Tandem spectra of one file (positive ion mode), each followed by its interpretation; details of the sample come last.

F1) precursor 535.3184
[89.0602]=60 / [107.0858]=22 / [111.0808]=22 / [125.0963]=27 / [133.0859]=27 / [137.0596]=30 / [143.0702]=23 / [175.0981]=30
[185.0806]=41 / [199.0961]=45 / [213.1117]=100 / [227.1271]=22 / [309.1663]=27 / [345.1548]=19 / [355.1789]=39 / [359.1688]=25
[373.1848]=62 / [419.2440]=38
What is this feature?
Small ions: 111.0808 C7H11O+, 107.0858 C8H11+, 89.0602 C4H9O2+. Possible markers: 89.0602 (polyethylene glycol unit). RT = 233 s

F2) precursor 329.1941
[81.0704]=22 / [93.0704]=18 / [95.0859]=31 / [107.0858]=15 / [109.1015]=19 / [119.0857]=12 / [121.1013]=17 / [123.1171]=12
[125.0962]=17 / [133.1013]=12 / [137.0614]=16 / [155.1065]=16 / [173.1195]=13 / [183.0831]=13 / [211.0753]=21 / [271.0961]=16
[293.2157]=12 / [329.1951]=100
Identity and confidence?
Small ions: 123.1171 C9H15+, 121.1013 C9H13+, 119.0857 C9H11+, 109.1015 C8H13+, 107.0858 C8H11+, 95.0859 C7H11+, 93.0704 C7H9+, 81.0704 C6H9+. RT = 234 s

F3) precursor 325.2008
[81.0704]=32 [C6H9+] / [83.0496]=23 [C5H7O+] / [85.0289]=100 [C4H5O2+] / [93.0702]=30 [C7H9+] / [95.0859]=36 [C7H11+] / [97.0287]=24 [C5H5O2+] / [99.0444]=68 [C5H7O2+] / [107.0858]=37 [C8H11+]
[109.0650]=24 [C7H9O+] / [109.1014]=28 [C8H13+] / [123.0805]=27 [C8H11O+] / [125.0977]=28 / [127.0406]=27 / [135.0821]=21 / [145.0495]=36 [C6H9O4+ (C12H20O lost)] / [151.1117]=22 [C10H15O+ (C8H14O4 lost)]
[165.0932]=29 / [325.2012]=27 [C18H29O5+ precursor]
Annotation?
Likely formula C18H28O5 ([M+H]+, ion C18H29O5+). RT = 234 s.
Ranked candidates for C18H28O5 [M+H]+: 9% Hymeglusin, CC(=CC(=O)O)C=C(C)CC(C)CCCCC1OC(=O)C1CO | 5% CC12CC3OCCCC3OC1CC1OC3CCCOC3CC1O2 | 86% not listed

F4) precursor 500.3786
[85.0289]=41 [C4H5O2+] / [89.0602]=4 [C4H9O2+] / [97.0288]=9 [C5H5O2+] / [99.0444]=8 [C5H7O2+] / [99.0807]=5 [C6H11O+] / [101.0964]=4 / [109.0288]=4 / [115.0756]=9 [C6H11O2+]
[117.0912]=100 [C6H13O2+] / [118.0945]=7 / [127.0391]=15 [C6H7O3+] / [145.0494]=30 [C6H9O4+] / [163.0600]=6 [C6H11O5+] / [175.1328]=43 [C9H19O3+] / [176.1360]=5 / [233.1744]=16 [C12H25O4+]
[447.3464]=7 / [483.3536]=7 [C24H51O9+ (NH3 lost)]
Best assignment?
[M+NH4]+ of C24H50O9; a weak lead is PPG (8), CC(O)COC(C)COC(C)COC(C)COC(C)COC(C)COC(C)COC(C)CO or something close to it. Likely class: Organooxygen compounds. RT = 234 s.
Ranked candidates for C24H50O9 [M+NH4]+: 18% PPG (8), CC(O)COC(C)COC(C)COC(C)COC(C)COC(C)COC(C)COC(C)CO | 4% OCCCOCCCOCCCOCCCOCCCOCCCOCCCOCCCO | 78% not listed

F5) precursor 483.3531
[85.0289]=11 [C4H5O2+] / [89.0602]=17 [C4H9O2+] / [95.0506]=8 / [97.0652]=8 [C6H9O+] / [99.0444]=17 [C5H7O2+] / [99.0819]=9 / [107.0859]=11 [C8H11+] / [109.0664]=10
[115.0756]=10 [C6H11O2+] / [117.0912]=100 [C6H13O2+] / [118.0945]=8 / [123.0434]=36 [C7H7O2+] / [125.0977]=12 / [133.0861]=9 / [175.1327]=30 [C9H19O3+] / [233.1781]=7
[251.1250]=15 / [447.3467]=13
What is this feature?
Tentatively PPG (8), CC(O)COC(C)COC(C)COC(C)COC(C)COC(C)COC(C)COC(C)CO (C24H50O9, [M+H]+). Likely class: Organooxygen compounds. A better scan would help confirm this. RT = 234 s.
Ranked candidates for C24H50O9 [M+H]+: 57% PPG (8), CC(O)COC(C)COC(C)COC(C)COC(C)COC(C)COC(C)COC(C)CO | 3% OCCCOCCCOCCCOCCCOCCCOCCCOCCCOCCCO | 40% not listed

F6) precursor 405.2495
[81.0704]=30 [C6H9+] / [83.0861]=27 [C6H11+] / [95.0859]=26 [C7H11+] / [97.1015]=67 [C7H13+] / [107.0859]=34 [C8H11+] / [109.1015]=27 [C8H13+] / [125.0962]=100 / [135.0805]=20 [C9H11O+]
[143.1086]=21 / [153.0909]=22 [C9H13O2+] / [189.1120]=70 [C9H17O4+] / [217.1466]=45 / [227.1271]=48 [C12H19O4+ (C8H18O4 lost)] / [245.1377]=47 [C12H21O5+ (C8H16O3 lost)] / [369.2276]=32 [C20H33O6+ (2 H2O lost)] / [371.2055]=39 [C19H31O7+ (CH6O lost)]
[387.2376]=91 [C20H35O7+ (H2O lost)] / [388.2419]=23
Which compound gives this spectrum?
Tentative composition C20H37O8+. RT = 235 s

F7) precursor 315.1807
[81.0704]=27 [C6H9+] / [83.0860]=22 [C6H11+] / [93.0703]=18 [C7H9+] / [95.0858]=20 [C7H11+] / [97.1015]=44 [C7H13+] / [107.0858]=33 [C8H11+] / [121.1012]=16 [C9H13+ (C7H14O6 lost)] / [125.0961]=53
[133.1012]=23 / [189.1120]=43 [C9H17O4+ (C7H10O2 lost)] / [199.1479]=76 [C15H19+ (CH8O6 lost)] / [217.1588]=33 [C15H21O+ (CH6O5 lost)] / [227.1456]=21 / [235.1687]=30 [C15H23O2+ (CH4O4 lost)] / [245.1534]=100 / [263.1638]=85
[281.1743]=25 / [315.1800]=42 [C16H27O6+ precursor]
What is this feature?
Likely formula C16H26O6 ([M+H]+, ion C16H27O6+). RT = 236 s

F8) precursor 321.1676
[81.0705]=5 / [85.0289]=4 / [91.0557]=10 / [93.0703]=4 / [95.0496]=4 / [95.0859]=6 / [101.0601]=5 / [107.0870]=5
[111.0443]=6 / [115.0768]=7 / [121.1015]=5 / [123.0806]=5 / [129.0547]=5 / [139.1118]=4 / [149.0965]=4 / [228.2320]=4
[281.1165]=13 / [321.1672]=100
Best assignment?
Small ions: 149.0965 C10H13O+, 129.0547 C6H9O3+, 123.0806 C8H11O+, 121.1015 C9H13+, 111.0443 C6H7O2+, 101.0601 C5H9O2+, 95.0859 C7H11+, 95.0496 C6H7O+, 93.0703 C7H9+, 85.0289 C4H5O2+, 81.0705 C6H9+. RT = 236 s

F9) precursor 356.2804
[81.0704]=16 [C6H9+] / [83.0860]=5 [C6H11+] / [84.0812]=6 [C5H10N+] / [93.0703]=6 [C7H9+] / [95.0859]=15 [C7H11+] / [99.0454]=6 / [107.0857]=5 [C8H11+] / [109.1015]=7 [C8H13+]
[121.1027]=5 / [123.1168]=26 [C9H15+] / [125.0962]=6 / [133.1011]=4 / [137.0596]=6 [C8H9O2+] / [140.1432]=13 [C9H18N+] / [149.0615]=5 / [169.0858]=10 [C9H13O3+ (C11H25NO lost)]
[307.0958]=5 / [356.2791]=100 [C20H38NO4+ precursor]
Which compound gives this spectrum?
Likely formula C20H37NO4 ([M+H]+, ion C20H38NO4+). Likely class: Fatty Acyls. A better scan would help confirm this. RT = 237 s.
Ranked candidates for C20H37NO4 [M+H]+: 16% COC(=O)CCCCCCCCC(=O)OC1CC(C)(C)NC(C)(C)C1 (in silico) | 84% not listed

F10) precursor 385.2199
[81.0704]=22 [C6H9+] / [83.0861]=34 [C6H11+] / [93.0703]=18 [C7H9+] / [95.0859]=100 [C7H11+] / [97.0651]=14 [C6H9O+] / [97.1015]=44 [C7H13+] / [99.0444]=24 [C5H7O2+] / [107.0858]=28 [C8H11+]
[109.1014]=32 [C8H13+] / [111.0806]=22 [C7H11O+] / [123.0804]=14 [C8H11O+] / [125.0962]=60 / [137.0596]=17 [C8H9O2+] / [175.0985]=15 / [189.1120]=33 [C9H17O4+ (C11H16O3 lost)] / [227.1270]=23
[369.2273]=16 / [385.2211]=66 [C20H33O7+ precursor]
What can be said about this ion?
Tentative composition C20H33O7+. Another ion of the same compound would help confirm this. RT = 238 s

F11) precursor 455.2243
[83.0861]=1 / [97.1016]=2 [C7H13+] / [107.0858]=1 [C8H11+] / [125.0962]=4 / [171.1016]=1 [C9H15O3+] / [189.1119]=5 [C9H17O4+] / [211.0939]=19 [C9H16NaO4+] / [212.0974]=2
[245.1379]=5 [C12H21O5+] / [246.1414]=1 / [267.1199]=15 [C12H20NaO5+ (C9H16O4 lost)] / [268.1235]=3 / [455.2246]=100 [C21H36NaO9+ precursor]
Annotation?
Tentative composition C21H36NaO9+. RT = 239 s

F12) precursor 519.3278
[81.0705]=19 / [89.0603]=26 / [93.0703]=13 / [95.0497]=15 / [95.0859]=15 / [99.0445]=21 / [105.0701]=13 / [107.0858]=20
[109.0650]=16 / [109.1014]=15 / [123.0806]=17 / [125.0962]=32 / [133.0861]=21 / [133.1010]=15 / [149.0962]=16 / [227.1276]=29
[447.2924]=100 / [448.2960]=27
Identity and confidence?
Small ions: 149.0962 C10H13O+, 123.0806 C8H11O+, 109.1014 C8H13+, 109.0650 C7H9O+, 107.0858 C8H11+, 105.0701 C8H9+, 99.0445 C5H7O2+, 95.0859 C7H11+, 95.0497 C6H7O+, 93.0703 C7H9+, 89.0603 C4H9O2+, 81.0705 C6H9+. Possible markers: 89.0603 (polyethylene glycol unit). RT = 240 s

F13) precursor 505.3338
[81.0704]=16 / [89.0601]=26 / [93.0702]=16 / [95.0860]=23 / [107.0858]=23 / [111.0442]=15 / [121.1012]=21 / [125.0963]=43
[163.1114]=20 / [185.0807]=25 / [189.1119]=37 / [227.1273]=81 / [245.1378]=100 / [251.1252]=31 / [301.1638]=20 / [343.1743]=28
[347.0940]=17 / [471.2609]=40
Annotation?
Small ions: 121.1012 C9H13+, 111.0442 C6H7O2+, 107.0858 C8H11+, 95.0860 C7H11+, 93.0702 C7H9+, 89.0601 C4H9O2+, 81.0704 C6H9+. Possible markers: 89.0601 (polyethylene glycol unit). Ranked ion formulas (unconfirmed): C24H50NaO9+ 0.15. RT = 241 s

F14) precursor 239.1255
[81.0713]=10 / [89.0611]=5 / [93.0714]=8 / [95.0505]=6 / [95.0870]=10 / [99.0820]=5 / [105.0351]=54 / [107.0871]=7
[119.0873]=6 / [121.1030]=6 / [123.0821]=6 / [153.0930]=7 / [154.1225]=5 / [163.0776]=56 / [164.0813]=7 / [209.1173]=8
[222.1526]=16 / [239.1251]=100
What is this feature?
Composition C11H20NaO4+; not identified further. Another ion of the same compound would help confirm this. Some main peaks are unassigned, so the spectrum may be mixed. RT = 241 s

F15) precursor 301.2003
[76.0399]=27 / [81.0704]=60 [C6H9+] / [83.0861]=39 [C6H11+] / [93.0703]=35 [C7H9+] / [95.0859]=60 [C7H11+] / [97.1015]=35 [C7H13+] / [107.0858]=38 [C8H11+ (C8H18O5 lost)] / [109.1014]=31 [C8H13+ (C8H16O5 lost)]
[111.0443]=30 [C6H7O2+ (C10H22O3 lost)] / [111.0806]=27 [C7H11O+ (C9H18O4 lost)] / [121.1012]=44 [C9H13+ (C7H16O5 lost)] / [137.0596]=73 [C8H9O2+ (C8H20O3 lost)] / [139.1116]=40 [C9H15O+ (C7H14O4 lost)] / [163.1480]=70 [C12H19+ (C4H10O5 lost)] / [173.1322]=32 [C13H17+ (C3H12O5 lost)] / [181.1585]=40 [C12H21O+ (C4H8O4 lost)]
[245.1744]=95 [C13H25O4+ (C3H4O lost)] / [301.2005]=100 [C16H29O5+ precursor]
What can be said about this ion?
Likely formula C16H28O5 ([M+H]+, ion C16H29O5+). RT = 242 s.
Ranked candidates for C16H28O5 [M+H]+: 13% 13-(oxiran-2-ylmethoxy)-13-oxotridecanoic acid, O=C(O)CCCCCCCCCCCC(=O)OCC1CO1 | 6% 3-hydroxy-1,5-dioxacyclooctadecane-6,18-dione, O=C1CCCCCCCCCCCC(=O)OCC(O)CO1 | 81% not listed

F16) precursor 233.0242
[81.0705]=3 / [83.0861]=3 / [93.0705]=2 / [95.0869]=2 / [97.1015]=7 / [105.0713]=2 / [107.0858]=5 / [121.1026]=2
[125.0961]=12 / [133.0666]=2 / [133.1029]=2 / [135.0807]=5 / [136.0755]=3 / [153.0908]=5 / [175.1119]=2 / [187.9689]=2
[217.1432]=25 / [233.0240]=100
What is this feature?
Composition C9H11Cl2N2O+; not identified further. A better scan would help confirm this. RT = 242 s

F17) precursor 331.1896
[81.0704]=5 [C6H9+] / [95.0860]=5 [C7H11+] / [107.0858]=4 / [137.0596]=9 [C8H9O2+ (C12H18O2 lost)] / [145.0647]=8 [C10H9O+ (C10H18O3 lost)] / [157.1011]=4 / [167.0703]=8 [C9H11O3+ (C11H16O lost)] / [171.0801]=8 [C12H11O+ (C8H16O3 lost)]
[203.1064]=100 [C13H15O2+ (C7H12O2 lost)] / [204.1099]=18 / [215.1064]=8 [C14H15O2+ (C6H12O2 lost)] / [227.1425]=7 [C16H19O+ (C4H8O3 lost)] / [267.1747]=4 [C19H23O+ (CH2O2 + H2O lost)] / [269.1899]=5 [C19H25O+ (CH2O3 lost)] / [285.1846]=6 [C19H25O2+ (CH2O2 lost)] / [313.1792]=5 [C20H25O3+ (H2O lost)]
[315.1938]=3 / [331.1897]=88 [C20H27O4+ precursor]
Identity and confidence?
[M+H]+ of C20H26O4; a weak lead is 15-Hydroxy-7-oxodehydroabietic acid, CC(C)(O)c1ccc2c(c1)C(=O)CC1C(C)(C(=O)O)CCCC21C or something close to it. RT = 242 s.
Ranked candidates for C20H26O4 [M+H]+: 20% 15-Hydroxy-7-oxodehydroabietic acid, CC(C)(O)c1ccc2c(c1)C(=O)CC1C(C)(C(=O)O)CCCC21C | 80% not listed

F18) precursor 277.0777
[91.0546]=8 [C7H7+ (C12H7Cl lost)] / [105.0701]=8 [C8H9+ (C11H5Cl lost)] / [117.0700]=6 [C9H9+ (C10H5Cl lost)] / [125.0153]=2 / [165.0697]=100 [C13H9+ (C6H5Cl lost)] / [166.0730]=13 / [191.0853]=4 / [199.0307]=12 [C13H8Cl+ (C6H6 lost)]
[201.0275]=3 / [233.1321]=11 / [241.1007]=23 [C19H13+ (HCl lost)] / [242.1081]=27 / [243.1119]=5 / [277.0775]=75 [C19H14Cl+ precursor]
Annotation?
Tentatively (2-Chlorophenyl)diphenylmethanol, OC(c1ccccc1)(c1ccccc1)c1ccccc1Cl (C19H15ClO, [M+H-H2O]+). Likely class: Triphenyl compounds. RT = 243 s.
Ranked candidates for C19H15ClO [M+H-H2O]+: 69% (2-Chlorophenyl)diphenylmethanol, OC(c1ccccc1)(c1ccccc1)c1ccccc1Cl | 3% (4-chlorophenyl)-diphenylmethanol, OC(c1ccccc1)(c1ccccc1)c1ccc(Cl)cc1 | 28% not listed

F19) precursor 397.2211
[79.0548]=14 [C6H7+] / [81.0704]=13 [C6H9+] / [83.0860]=19 [C6H11+] / [93.0703]=12 [C7H9+] / [95.0858]=10 [C7H11+] / [97.1015]=61 [C7H13+] / [107.0858]=24 [C8H11+] / [109.1014]=15 [C8H13+]
[125.0962]=95 / [135.0804]=13 [C9H11O+] / [153.0909]=18 [C9H13O2+] / [171.1014]=21 [C9H15O3+] / [189.1119]=100 [C9H17O4+] / [190.1151]=11 / [227.1275]=97 [C12H19O4+ (C9H14O3 lost)] / [228.1308]=14
[245.1380]=28 [C12H21O5+ (C9H12O2 lost)] / [397.2206]=93 [C21H33O7+ precursor]
What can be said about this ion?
Tentative composition C21H33O7+. Another ion of the same compound would help confirm this. RT = 244 s

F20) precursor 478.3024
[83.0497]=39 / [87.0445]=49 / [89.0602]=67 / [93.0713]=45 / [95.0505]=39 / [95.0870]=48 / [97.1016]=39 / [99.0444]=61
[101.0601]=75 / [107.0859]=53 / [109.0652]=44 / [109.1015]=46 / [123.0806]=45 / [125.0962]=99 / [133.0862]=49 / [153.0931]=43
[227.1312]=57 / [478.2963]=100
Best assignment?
Small ions: 123.0806 C8H11O+, 109.1015 C8H13+, 109.0652 C7H9O+, 107.0859 C8H11+, 101.0601 C5H9O2+, 99.0444 C5H7O2+, 97.1016 C7H13+, 89.0602 C4H9O2+, 87.0445 C4H7O2+, 83.0497 C5H7O+. Possible markers: 89.0602 (polyethylene glycol unit). RT = 244 s

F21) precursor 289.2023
[81.0704]=5 [C6H9+] / [83.0497]=7 [C5H7O+] / [83.0861]=14 [C6H11+] / [93.0703]=4 [C7H9+ (C8H20O5 lost)] / [95.0860]=6 [C7H11+ (C8H18O5 lost)] / [97.1016]=4 [C7H13+ (C8H16O5 lost)] / [101.0601]=100 [C5H9O2+ (C10H20O3 lost)] / [102.0634]=6
[107.0870]=4 / [109.1014]=6 [C8H13+ (C7H16O5 lost)] / [111.0443]=22 [C6H7O2+ (C9H22O3 lost)] / [129.0547]=24 [C6H9O3+ (C9H20O2 lost)] / [133.1010]=4 / [135.1168]=5 [C10H15+ (C5H14O5 lost)] / [147.0651]=20 [C6H11O4+ (C9H18O lost)] / [153.1274]=5 [C10H17O+ (C5H12O4 lost)]
[253.1792]=11 [C15H25O3+ (2 H2O lost)] / [271.1903]=5 [C15H27O4+ (H2O lost)]
What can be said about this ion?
[M+H]+ of C15H28O5; a weak lead is 6-(9-hydroxynonoxy)-6-oxohexanoic acid, O=C(O)CCCCC(=O)OCCCCCCCCCO or something close to it. RT = 244 s.
Ranked candidates for C15H28O5 [M+H]+: 37% 6-(9-hydroxynonoxy)-6-oxohexanoic acid, O=C(O)CCCCC(=O)OCCCCCCCCCO | 63% not listed

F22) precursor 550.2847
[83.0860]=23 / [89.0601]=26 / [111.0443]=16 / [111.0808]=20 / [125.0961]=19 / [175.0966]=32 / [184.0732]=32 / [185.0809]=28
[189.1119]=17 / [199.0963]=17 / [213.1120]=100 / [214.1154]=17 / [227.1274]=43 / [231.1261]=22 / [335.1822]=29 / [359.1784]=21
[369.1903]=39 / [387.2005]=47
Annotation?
Ranked ion formulas (unconfirmed): C25H44NO12+ 0.81. Top candidate: [M+NH4]+ of C25H40O12. Assuming C25H44NO12+: peaks explained: 387.2005 C19H31O8+, 369.1903 C19H29O7+, 227.1274 C12H19O4+, 213.1120 C11H17O4+, 199.0963 C10H15O4+, 189.1119 C9H17O4+, 185.0809 C9H13O4+, 175.0966 C8H15O4+, 111.0808 C7H11O+, 111.0443 C6H7O2+, 89.0601 C4H9O2+, 83.0860 C6H11+. RT = 246 s

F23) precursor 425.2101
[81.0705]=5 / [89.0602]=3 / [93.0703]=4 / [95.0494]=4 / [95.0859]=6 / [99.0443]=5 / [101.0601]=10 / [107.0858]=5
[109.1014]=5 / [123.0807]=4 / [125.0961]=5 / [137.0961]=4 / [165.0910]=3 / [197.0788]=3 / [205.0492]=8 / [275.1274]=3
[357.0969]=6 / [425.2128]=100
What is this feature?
Small ions: 123.0807 C8H11O+, 109.1014 C8H13+, 107.0858 C8H11+, 101.0601 C5H9O2+, 99.0443 C5H7O2+, 95.0859 C7H11+, 95.0494 C6H7O+, 93.0703 C7H9+, 89.0602 C4H9O2+, 81.0705 C6H9+. Possible markers: 89.0602 (polyethylene glycol unit). RT = 246 s

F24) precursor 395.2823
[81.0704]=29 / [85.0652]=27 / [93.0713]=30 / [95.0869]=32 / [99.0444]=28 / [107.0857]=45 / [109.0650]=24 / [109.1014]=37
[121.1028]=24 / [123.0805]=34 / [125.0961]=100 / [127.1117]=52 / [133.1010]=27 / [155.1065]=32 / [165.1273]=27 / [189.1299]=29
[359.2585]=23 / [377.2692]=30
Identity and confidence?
Small ions: 123.0805 C8H11O+, 109.1014 C8H13+, 109.0650 C7H9O+, 107.0857 C8H11+, 99.0444 C5H7O2+, 85.0652 C5H9O+, 81.0704 C6H9+. Ranked ion formulas (unconfirmed): C20H43O5S+ 0.13. RT = 247 s

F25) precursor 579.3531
[87.0447]=10 [C4H7O2+] / [89.0601]=30 / [101.0601]=8 [C5H9O2+] / [107.0858]=8 [C8H11+] / [111.0442]=9 [C6H7O2+] / [125.0962]=12 / [129.0547]=9 [C6H9O3+] / [133.0859]=16
[155.0702]=14 [C8H11O3+] / [173.0807]=31 [C8H13O4+] / [189.1144]=8 / [201.1115]=10 [C10H17O4+] / [217.1064]=14 [C10H17O5+] / [363.2207]=8 / [417.2099]=9 / [437.2493]=8
[463.2665]=9 / [579.3547]=100 [C32H51O9+ precursor]
Which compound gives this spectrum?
Tentative composition C32H51O9+. RT = 247 s

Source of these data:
Source given for the study: environmental samples
Acquired on: Q Exactive
Preparation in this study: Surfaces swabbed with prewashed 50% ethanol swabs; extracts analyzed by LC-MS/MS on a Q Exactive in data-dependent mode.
Sample metadata: setting: roommates apartment; extract: 50% ethanol swab; material: surface swab
Project: MS Human Habitat Group 4
Tags: Room, floor, furniture, environment
Accession: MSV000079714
